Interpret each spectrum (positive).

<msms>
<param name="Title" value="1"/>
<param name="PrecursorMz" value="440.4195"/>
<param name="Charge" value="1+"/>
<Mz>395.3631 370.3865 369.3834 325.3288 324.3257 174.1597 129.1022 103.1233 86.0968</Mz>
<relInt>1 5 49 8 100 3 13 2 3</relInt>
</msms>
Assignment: Formula candidates: C26H54N3O2+ 0.81. The first would be C26H53N3O2 as [M+H]+. Assuming C26H54N3O2+: fragment formulas: 369.3834 C23H49N2O+, 324.3257 C21H42NO+, 129.1022 C6H13N2O+. Observed at 27.8 min.

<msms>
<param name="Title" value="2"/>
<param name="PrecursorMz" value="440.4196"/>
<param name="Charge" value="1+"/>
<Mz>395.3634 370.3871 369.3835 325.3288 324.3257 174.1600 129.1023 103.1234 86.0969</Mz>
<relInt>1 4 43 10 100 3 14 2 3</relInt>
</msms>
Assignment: Formula candidates: C26H54N3O2+ 0.81. The first would be C26H53N3O2 as [M+H]+. Assuming C26H54N3O2+: assigned ions: 369.3835 C23H49N2O+, 324.3257 C21H42NO+, 129.1023 C6H13N2O+. Observed at 27.9 min.

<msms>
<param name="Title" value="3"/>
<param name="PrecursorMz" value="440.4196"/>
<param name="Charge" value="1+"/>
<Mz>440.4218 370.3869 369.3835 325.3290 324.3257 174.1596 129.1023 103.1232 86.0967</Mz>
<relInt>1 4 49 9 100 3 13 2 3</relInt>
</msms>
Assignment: Formula candidates: C26H54N3O2+ 0.78. The first would be C26H53N3O2 as [M+H]+. Assuming C26H54N3O2+: fragment formulas: 369.3835 C23H49N2O+, 324.3257 C21H42NO+, 129.1023 C6H13N2O+. Observed at 27.8 min.

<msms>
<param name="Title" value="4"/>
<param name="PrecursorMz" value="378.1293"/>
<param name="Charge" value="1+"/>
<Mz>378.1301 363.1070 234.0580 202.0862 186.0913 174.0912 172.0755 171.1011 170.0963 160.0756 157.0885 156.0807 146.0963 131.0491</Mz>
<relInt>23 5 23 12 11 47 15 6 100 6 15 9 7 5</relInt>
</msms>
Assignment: Probably not a sample metabolite as such: calcium adduct ion, CaC14H25N3O5Na+. Observed at 27.8 min.

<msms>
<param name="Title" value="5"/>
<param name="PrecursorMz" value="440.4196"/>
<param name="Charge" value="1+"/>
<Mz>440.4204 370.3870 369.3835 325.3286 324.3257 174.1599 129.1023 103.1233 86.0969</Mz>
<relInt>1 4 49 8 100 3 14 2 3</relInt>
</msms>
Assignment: Formula candidates: C26H54N3O2+ 0.81. The first would be C26H53N3O2 as [M+H]+. Assuming C26H54N3O2+: main product ions: 369.3835 C23H49N2O+, 324.3257 C21H42NO+, 129.1023 C6H13N2O+. Observed at 27.8 min.

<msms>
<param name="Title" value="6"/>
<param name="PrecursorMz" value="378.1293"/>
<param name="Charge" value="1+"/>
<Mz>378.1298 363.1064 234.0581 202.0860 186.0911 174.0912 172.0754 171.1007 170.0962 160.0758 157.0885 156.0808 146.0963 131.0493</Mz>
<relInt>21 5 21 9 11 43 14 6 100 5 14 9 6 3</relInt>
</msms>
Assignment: Probably not a sample metabolite as such: calcium adduct ion, CaC14H25N3O5Na+. Observed at 27.9 min.

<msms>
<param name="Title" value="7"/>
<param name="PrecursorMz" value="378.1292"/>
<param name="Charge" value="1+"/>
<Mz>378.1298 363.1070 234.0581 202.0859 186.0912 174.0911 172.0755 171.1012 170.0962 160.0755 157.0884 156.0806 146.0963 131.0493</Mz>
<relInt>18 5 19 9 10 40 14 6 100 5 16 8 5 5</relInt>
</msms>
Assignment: Probably not a sample metabolite as such: calcium adduct ion, CaC14H25N3O5Na+. Observed at 27.9 min.

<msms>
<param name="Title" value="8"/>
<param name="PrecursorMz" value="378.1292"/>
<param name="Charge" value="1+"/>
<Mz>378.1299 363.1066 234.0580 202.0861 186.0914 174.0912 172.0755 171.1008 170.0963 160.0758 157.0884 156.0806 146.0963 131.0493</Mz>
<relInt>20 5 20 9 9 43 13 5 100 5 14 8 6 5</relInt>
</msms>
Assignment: Probably not a sample metabolite as such: calcium adduct ion, CaC14H25N3O5Na+. Observed at 27.9 min.

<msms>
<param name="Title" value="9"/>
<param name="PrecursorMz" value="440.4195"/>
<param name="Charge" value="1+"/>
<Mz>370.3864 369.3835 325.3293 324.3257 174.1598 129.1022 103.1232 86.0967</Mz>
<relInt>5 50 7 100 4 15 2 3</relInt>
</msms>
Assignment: Formula candidates: C26H54N3O2+ 0.81. The first would be C26H53N3O2 as [M+H]+. Assuming C26H54N3O2+: peaks explained: 369.3835 C23H49N2O+, 324.3257 C21H42NO+, 129.1022 C6H13N2O+. Observed at 27.9 min.

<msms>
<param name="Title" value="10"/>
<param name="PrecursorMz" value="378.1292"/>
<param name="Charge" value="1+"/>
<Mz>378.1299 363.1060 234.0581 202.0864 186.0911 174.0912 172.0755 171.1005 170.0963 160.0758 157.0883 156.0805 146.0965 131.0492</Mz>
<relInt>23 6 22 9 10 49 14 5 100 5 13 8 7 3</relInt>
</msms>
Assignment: Probably not a sample metabolite as such: calcium adduct ion, CaC14H25N3O5Na+. Observed at 27.8 min.

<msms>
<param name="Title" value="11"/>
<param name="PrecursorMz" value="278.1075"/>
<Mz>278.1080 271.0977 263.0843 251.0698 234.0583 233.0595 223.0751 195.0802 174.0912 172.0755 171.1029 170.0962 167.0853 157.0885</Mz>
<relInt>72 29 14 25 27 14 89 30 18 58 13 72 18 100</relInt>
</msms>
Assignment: Unassigned. Observed at 27.9 min.

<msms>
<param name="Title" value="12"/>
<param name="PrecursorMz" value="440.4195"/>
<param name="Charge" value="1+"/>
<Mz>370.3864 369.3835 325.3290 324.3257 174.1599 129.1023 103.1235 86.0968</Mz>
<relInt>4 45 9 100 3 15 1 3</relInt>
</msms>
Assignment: Formula candidates: C26H54N3O2+ 0.81. The first would be C26H53N3O2 as [M+H]+. Assuming C26H54N3O2+: peaks explained: 369.3835 C23H49N2O+, 324.3257 C21H42NO+, 129.1023 C6H13N2O+. Observed at 27.9 min.

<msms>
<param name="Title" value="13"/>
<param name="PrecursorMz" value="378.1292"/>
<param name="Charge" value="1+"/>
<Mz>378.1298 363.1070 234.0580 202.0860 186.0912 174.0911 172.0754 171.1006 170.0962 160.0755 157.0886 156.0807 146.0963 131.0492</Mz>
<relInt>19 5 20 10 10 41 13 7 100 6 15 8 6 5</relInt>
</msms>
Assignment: Probably not a sample metabolite as such: calcium adduct ion, CaC14H25N3O5Na+. Observed at 27.9 min.

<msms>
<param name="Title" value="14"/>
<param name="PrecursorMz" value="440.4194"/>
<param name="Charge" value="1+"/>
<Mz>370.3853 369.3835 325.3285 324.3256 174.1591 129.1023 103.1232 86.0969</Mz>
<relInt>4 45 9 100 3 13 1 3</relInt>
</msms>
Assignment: Formula candidates: C26H54N3O2+ 0.76. The first would be C26H53N3O2 as [M+H]+. Assuming C26H54N3O2+: peaks explained: 369.3835 C23H49N2O+, 324.3256 C21H42NO+, 129.1023 C6H13N2O+. Observed at 27.9 min.

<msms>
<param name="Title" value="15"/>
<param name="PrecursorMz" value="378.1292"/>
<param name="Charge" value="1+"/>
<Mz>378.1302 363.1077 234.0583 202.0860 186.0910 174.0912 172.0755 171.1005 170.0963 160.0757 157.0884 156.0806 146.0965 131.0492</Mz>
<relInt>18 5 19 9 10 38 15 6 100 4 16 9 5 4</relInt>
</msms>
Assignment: Probably not a sample metabolite as such: calcium adduct ion, CaC14H25N3O5Na+. Observed at 27.9 min.

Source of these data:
Source given for the study: environmental samples
Study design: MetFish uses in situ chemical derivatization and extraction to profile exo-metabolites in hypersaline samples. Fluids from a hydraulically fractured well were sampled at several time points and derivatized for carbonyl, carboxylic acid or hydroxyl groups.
Method: carboxylic derivatization
Project: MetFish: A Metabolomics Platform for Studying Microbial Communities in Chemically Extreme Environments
